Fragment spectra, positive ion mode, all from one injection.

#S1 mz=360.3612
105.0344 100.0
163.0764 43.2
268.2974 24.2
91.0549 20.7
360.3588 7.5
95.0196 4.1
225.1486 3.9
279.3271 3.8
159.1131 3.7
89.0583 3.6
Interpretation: Ion formula C25H46N+; adduct and structure open. A better scan would help confirm this. Much of the strong signal is not assigned to this ion. RT = 8.1 min

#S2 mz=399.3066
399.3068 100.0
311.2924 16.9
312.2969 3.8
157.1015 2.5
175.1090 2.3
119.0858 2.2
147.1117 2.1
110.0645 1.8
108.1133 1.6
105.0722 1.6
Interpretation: By mass alone: 157.1015 C12H13+, 147.1117 C6H15N2O2+, 119.0858 C9H11+. RT = 8.1 min

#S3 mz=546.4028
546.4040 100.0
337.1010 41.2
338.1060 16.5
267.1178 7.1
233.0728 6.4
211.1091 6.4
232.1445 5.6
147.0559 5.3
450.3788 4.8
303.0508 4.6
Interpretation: No annotation. RT = 8.1 min

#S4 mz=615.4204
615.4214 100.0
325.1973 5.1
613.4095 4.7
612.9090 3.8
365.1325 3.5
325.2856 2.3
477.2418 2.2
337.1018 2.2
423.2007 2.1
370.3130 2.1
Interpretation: Best ion formula, uncertain: C35H60NaO7+. A better scan would help confirm this. RT = 8.2 min

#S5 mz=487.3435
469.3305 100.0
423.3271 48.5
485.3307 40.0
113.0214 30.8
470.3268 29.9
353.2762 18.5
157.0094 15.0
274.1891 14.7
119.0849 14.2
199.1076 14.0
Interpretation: Mass differences fit CH2O2 + H2O to 423.3271. By mass alone: 119.0849 C9H11+. RT = 8.2 min

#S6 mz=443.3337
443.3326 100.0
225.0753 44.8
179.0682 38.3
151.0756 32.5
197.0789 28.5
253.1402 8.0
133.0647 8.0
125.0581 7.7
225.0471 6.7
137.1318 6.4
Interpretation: By mass alone: 151.0756 C9H11O2+, 137.1318 C10H17+. RT = 8.2 min

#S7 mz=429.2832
151.0756 100.0 <C9H11O2+>
179.0702 80.5 <C10H11O3+>
197.0801 53.7 <C10H13O4+>
225.0796 34.1
125.0969 30.2
427.3383 28.3
105.0698 14.1 <C8H9+>
152.0762 14.1
121.1023 12.5
198.0835 11.5
Interpretation: Best ion formula, uncertain: C23H41O7+. This ion alone may not settle the call. RT = 8.2 min

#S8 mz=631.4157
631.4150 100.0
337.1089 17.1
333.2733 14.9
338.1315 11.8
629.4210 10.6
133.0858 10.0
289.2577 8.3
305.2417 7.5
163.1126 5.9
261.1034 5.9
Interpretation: Best ion formula, uncertain: C35H60NaO8+. This ion alone may not settle the call. RT = 8.2 min

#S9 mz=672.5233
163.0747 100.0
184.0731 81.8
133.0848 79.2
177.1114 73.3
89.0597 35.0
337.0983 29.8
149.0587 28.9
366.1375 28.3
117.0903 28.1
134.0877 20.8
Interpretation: By mass alone: 89.0597 C4H9O2+. Commonly read as 89.0597 (polyethylene glycol unit), though other structures fit. RT = 8.3 min

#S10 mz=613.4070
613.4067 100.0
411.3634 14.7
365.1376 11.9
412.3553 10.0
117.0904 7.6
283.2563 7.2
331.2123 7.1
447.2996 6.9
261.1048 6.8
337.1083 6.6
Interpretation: Best ion formula, uncertain: C35H58NaO7+. A better scan would help confirm this. RT = 8.3 min

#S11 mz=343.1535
105.0327 100.0 <C7H5O+>
163.0749 43.6 <C10H11O2+>
106.0344 10.4
110.1076 7.4
197.1365 6.7
232.0513 6.6
175.1135 6.4
197.0747 6.0
91.0568 6.0
165.0308 5.6
Interpretation: [M+H]+ of C20H22O5; probably Di(propylene glycol) dibenzoate, CC(COCC(C)OC(=O)c1ccccc1)OC(=O)c1ccccc1 or a near isomer. Class: Benzene and substituted derivatives. RT = 8.3 min.
Structure candidates for C20H22O5 [M+H]+, most likely first: Di(propylene glycol) dibenzoate, CC(COCC(C)OC(=O)c1ccccc1)OC(=O)c1ccccc1, p=0.28; 2-(2-benzoyloxypropoxy)propyl benzoate, CC(COC(=O)c1ccccc1)OCC(C)OC(=O)c1ccccc1, p=0.15; 3-(3-benzoyloxypropoxy)propyl benzoate, O=C(OCCCOCCCOC(=O)c1ccccc1)c1ccccc1, p=0.11; 2-(1-benzoyloxypropan-2-yloxy)propyl benzoate, CC(COC(=O)c1ccccc1)OC(C)COC(=O)c1ccccc1, p=0.06; none of these, p=0.40

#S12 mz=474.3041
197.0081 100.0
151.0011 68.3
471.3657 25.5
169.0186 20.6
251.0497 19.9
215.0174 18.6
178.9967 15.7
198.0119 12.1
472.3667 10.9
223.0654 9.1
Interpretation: Best ion formula, uncertain: C24H44NO8+. RT = 8.3 min

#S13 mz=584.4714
133.0862 100.0 <C6H13O3+>
89.0604 60.2
177.1113 40.1 <C8H17O4+>
197.2284 22.9
309.0671 22.4
567.4400 19.5
337.1052 18.6
329.3052 17.8
113.1323 13.7 <C8H17+>
289.2506 11.9 <C20H33O+>
Interpretation: [M+NH4]+ of C30H62O9; a weak lead is CCCCCCCCCCCCCCOCCOCCOCCOCCOCCOCCOCCOCCO or something close to it. RT = 8.4 min.
Structure candidates for C30H62O9 [M+NH4]+, most likely first: CCCCCCCCCCCCCCOCCOCCOCCOCCOCCOCCOCCOCCO, p=0.68; none of these, p=0.32

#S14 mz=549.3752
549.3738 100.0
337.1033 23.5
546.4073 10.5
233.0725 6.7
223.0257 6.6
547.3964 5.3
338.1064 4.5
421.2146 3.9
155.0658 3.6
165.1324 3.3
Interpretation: Best ion formula, uncertain: C30H54NaO7+. This ion alone may not settle the call. RT = 8.4 min

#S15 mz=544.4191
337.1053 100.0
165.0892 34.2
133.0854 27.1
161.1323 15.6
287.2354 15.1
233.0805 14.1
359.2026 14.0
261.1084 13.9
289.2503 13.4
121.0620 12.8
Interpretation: Best ion formula, uncertain: C30H58NO7+. Much of the strong signal is not assigned to this ion. RT = 8.4 min

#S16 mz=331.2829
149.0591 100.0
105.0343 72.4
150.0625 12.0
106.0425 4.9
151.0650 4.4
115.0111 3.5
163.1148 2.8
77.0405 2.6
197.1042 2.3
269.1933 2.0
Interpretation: Ion formula C19H39O4+; adduct and structure open. A better scan would help confirm this. RT = 8.4 min

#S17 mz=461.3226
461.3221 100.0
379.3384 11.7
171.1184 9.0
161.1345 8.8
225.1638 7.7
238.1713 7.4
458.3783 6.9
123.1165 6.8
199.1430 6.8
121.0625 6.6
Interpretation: Best ion formula, uncertain: C28H45O5+. A better scan would help confirm this. RT = 8.4 min

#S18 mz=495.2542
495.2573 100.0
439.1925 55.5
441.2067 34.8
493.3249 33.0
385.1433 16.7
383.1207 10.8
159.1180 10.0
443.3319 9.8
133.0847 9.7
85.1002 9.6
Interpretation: Best ion formula, uncertain: C24H40NaO9+. This ion alone may not settle the call. RT = 8.4 min

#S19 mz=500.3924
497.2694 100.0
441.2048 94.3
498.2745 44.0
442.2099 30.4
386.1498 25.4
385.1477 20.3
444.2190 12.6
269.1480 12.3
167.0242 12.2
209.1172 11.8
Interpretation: Best ion formula, uncertain: C28H54NO6+. A better scan would help confirm this. Much of the strong signal is not assigned to this ion. RT = 8.4 min

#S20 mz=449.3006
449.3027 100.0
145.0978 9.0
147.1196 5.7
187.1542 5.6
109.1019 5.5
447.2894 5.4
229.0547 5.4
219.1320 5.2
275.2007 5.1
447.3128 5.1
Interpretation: Best ion formula, uncertain: C28H42NaO3+. This ion alone may not settle the call. RT = 8.4 min

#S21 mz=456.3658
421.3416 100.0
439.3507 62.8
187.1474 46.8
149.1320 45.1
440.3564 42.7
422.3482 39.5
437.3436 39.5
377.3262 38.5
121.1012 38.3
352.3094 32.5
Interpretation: By mass alone: 149.1320 C11H17+, 121.1012 C9H13+. RT = 8.4 min

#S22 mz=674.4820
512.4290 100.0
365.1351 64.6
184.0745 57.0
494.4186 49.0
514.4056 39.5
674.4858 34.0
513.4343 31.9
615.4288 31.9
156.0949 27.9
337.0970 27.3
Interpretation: Mass differences fit C6H10O5 to 512.4290, C6H12O6 to 494.4186. RT = 8.5 min

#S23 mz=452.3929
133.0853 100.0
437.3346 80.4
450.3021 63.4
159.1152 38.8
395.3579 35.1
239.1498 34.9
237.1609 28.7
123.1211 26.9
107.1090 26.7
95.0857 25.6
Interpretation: Best ion formula, uncertain: C24H54NO6+. Much of the strong signal is not assigned to this ion. RT = 8.5 min

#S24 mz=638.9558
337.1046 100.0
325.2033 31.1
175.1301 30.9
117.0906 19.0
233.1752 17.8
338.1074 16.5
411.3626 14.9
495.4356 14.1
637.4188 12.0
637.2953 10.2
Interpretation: By mass alone: 117.0906 C6H13O2+. RT = 8.5 min

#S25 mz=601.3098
601.3101 100.0 <C28H51NaO10P+ precursor>
315.0962 65.3 <C12H21NaO6P+>
259.0338 26.3 <C8H13NaO6P+>
527.2386 26.1 <C24H41NaO9P+>
179.0669 23.4 <C8H12NaO3+>
545.2461 23.4 <C24H43NaO10P+>
499.2422 20.3
471.1729 18.9 <C20H33NaO9P+>
443.1789 10.9 <C19H33NaO8P+>
316.0997 10.0
Interpretation: Ion C28H51NaO10P+, likely [M+Na]+ of C28H51O10P; structure open. RT = 8.5 min

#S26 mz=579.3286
262.9941 100.0 <C8H8O8P+>
180.9894 44.4 <C4H6O6P+>
234.9995 41.1 <C7H8O7P+>
244.9830 21.2 <C8H6O7P+>
219.0052 13.8 <C7H8O6P+>
319.0556 11.4
263.9978 11.1
216.9887 9.0 <C7H6O6P+>
198.9994 8.8 <C4H8O7P+>
162.9795 8.3 <C4H4O5P+>
Interpretation: Ion C28H52O10P+, likely [M+H]+ of C28H51O10P; structure open. RT = 8.5 min.
Structure candidates for C28H51O10P [M+H]+, most likely first: CCCCOC(=O)CC(C(=O)OCCCC)P(=O)(OCCCC)C(CC(=O)OCCCC)C(=O)OCCCC (in silico), p=0.18; none of these, p=0.82

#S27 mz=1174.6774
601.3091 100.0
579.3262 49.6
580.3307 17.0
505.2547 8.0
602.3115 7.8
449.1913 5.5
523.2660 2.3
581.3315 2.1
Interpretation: Best ion formula, uncertain: C56H106NO20P2+. This ion alone may not settle the call. Much of the strong signal is not assigned to this ion. RT = 8.6 min

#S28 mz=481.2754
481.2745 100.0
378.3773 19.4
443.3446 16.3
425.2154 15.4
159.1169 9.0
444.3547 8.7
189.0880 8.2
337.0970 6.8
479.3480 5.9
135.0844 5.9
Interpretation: Ion formula C24H42NaO8+; adduct and structure open. This ion alone may not settle the call. RT = 8.6 min

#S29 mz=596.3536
262.9933 100.0 <C8H8O8P+>
180.9888 38.2 <C4H6O6P+>
319.0565 22.7 <C12H16O8P+>
234.9986 20.4 <C7H8O7P+>
237.0514 12.4 <C8H14O6P+>
244.9844 11.8 <C8H6O7P+>
449.1923 11.4
263.9966 8.9
198.9991 7.9 <C4H8O7P+>
219.0040 7.3 <C7H8O6P+>
Interpretation: Best ion formula, uncertain: C28H55NO10P+. RT = 8.6 min

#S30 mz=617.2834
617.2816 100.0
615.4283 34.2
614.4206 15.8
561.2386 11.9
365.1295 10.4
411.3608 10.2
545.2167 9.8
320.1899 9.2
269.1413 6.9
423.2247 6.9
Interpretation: Best ion formula, uncertain: C28H51KO10P+. This ion alone may not settle the call. RT = 8.6 min

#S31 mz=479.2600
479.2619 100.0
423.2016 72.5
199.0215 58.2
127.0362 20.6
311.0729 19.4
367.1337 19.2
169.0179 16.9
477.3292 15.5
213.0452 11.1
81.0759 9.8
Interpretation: Best ion formula, uncertain: C24H40NaO8+. RT = 8.6 min

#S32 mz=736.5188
556.4562 100.0 <C32H62NO6+>
557.4561 33.3 <C36H61O4+>
184.0706 16.4
538.4399 15.4
172.0960 15.2 <C8H14NO3+>
154.0865 14.5 <C8H12NO2+>
574.4625 9.8
190.1076 8.2 <C8H16NO4+>
337.1039 8.2
558.4636 6.9
Interpretation: Ion C38H74NO12+, likely [M+H]+ of C38H73NO12; structure open. RT = 8.7 min.
Structure candidates for C38H73NO12 [M+H]+, most likely first: CCCCCCCCCCCCCCCCCCCCCCC(O)C(=O)NC(COC1OC(CO)C(O)C(O)C1O)C(O)C(O)CCCC(=O)O (in silico), p=0.13; none of these, p=0.87

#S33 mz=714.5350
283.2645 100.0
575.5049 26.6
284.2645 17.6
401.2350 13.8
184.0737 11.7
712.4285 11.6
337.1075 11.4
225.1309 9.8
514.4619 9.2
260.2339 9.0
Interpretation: Best ion formula, uncertain: C36H76NO12+. RT = 8.7 min

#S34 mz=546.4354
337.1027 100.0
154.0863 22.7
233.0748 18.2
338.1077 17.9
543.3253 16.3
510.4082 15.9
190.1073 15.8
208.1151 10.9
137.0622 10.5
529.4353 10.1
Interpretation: Best ion formula, uncertain: C30H60NO7+. Much of the strong signal is not assigned to this ion. RT = 8.7 min

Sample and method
Organism: Homo sapiens
MS platform: maXis
Study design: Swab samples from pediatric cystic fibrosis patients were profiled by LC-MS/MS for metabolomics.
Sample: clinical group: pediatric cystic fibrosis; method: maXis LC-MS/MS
Project: Pediatric CF samples
